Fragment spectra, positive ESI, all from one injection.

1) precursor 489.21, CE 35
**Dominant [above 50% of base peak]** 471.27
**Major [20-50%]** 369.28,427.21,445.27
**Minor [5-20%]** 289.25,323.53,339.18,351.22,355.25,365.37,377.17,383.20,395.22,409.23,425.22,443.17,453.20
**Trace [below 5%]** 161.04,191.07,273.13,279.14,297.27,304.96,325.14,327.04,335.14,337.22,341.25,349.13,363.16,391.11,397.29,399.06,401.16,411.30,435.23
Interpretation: Tentative composition C26H33O9+. The call may need more than this one scan. Elutes at 43.8 min.

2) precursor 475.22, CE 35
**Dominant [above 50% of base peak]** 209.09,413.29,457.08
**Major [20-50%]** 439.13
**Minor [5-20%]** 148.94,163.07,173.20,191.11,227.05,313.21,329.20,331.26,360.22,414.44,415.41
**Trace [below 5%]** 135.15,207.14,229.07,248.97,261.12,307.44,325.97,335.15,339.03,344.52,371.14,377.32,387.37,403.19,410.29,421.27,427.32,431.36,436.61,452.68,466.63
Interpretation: Tentative composition C22H35O11+. The call may need more than this one scan. Elutes at 43.9 min.

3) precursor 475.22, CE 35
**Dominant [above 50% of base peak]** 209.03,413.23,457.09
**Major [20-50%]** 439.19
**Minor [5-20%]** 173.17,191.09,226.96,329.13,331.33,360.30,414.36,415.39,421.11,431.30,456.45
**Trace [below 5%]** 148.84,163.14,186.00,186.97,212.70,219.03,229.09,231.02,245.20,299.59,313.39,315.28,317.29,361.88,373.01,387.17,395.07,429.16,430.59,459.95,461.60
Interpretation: Tentative composition C22H35O11+. The call may need more than this one scan. Elutes at 44.0 min.

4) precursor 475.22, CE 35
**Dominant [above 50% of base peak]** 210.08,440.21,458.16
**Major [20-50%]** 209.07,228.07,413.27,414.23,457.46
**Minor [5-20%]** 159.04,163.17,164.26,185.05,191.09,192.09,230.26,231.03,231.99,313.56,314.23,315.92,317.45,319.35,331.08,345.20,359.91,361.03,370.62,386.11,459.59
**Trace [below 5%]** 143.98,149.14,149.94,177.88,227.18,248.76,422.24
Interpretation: Tentative composition C22H35O11+. The call may need more than this one scan. Elutes at 44.0 min.

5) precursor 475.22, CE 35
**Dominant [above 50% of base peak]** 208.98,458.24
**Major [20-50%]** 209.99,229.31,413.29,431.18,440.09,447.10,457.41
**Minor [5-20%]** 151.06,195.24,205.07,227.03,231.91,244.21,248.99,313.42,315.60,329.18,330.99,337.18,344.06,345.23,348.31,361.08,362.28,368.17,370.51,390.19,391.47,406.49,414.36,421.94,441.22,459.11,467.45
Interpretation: Tentative composition C22H35O11+. The call may need more than this one scan. Elutes at 44.0 min.

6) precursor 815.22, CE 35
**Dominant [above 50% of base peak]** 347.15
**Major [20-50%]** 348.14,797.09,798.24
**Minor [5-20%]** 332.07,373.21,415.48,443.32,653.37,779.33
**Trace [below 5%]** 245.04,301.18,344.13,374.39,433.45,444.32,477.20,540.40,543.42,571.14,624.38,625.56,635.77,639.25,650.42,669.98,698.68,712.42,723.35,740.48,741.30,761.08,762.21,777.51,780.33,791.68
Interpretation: Tentative composition C35H43O22+. The call may need more than this one scan. Estimated probability 0.64. Elutes at 44.2 min.

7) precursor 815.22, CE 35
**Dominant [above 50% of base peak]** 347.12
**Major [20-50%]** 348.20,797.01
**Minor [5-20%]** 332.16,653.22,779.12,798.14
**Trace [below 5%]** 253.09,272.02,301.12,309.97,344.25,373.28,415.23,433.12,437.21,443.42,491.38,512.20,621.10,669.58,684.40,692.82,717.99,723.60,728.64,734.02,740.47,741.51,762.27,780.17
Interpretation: Tentative composition C35H43O22+. The call may need more than this one scan. Estimated probability 0.68. Elutes at 44.2 min.
Structure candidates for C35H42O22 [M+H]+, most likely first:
- COc1cc(-c2oc3c(OC)c(O)cc(O)c3c(=O)c2OC2OC(COC(=O)CC(C)(O)CC(=O)OC3OC(CO)C(O)C(O)C3O)C(O)C(O)C2O)ccc1O: 10%
- something else: 90%

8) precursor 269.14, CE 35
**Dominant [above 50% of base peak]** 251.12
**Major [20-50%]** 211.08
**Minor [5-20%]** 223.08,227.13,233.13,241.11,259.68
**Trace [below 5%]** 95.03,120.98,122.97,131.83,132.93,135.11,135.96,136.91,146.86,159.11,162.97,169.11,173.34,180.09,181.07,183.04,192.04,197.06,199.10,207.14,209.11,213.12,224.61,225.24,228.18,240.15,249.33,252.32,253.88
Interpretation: Tentative composition C14H21O5+. The call may need more than this one scan. Elutes at 44.3 min.

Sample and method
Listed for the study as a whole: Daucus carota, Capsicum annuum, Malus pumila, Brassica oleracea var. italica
Instrument: LTQ-FT (Thermo Fisher Scientific)
Sample metadata: organism: Citrus unshiu; isolate: KDRI2022_SE62_KP010; tissue: peeled fruit
Project: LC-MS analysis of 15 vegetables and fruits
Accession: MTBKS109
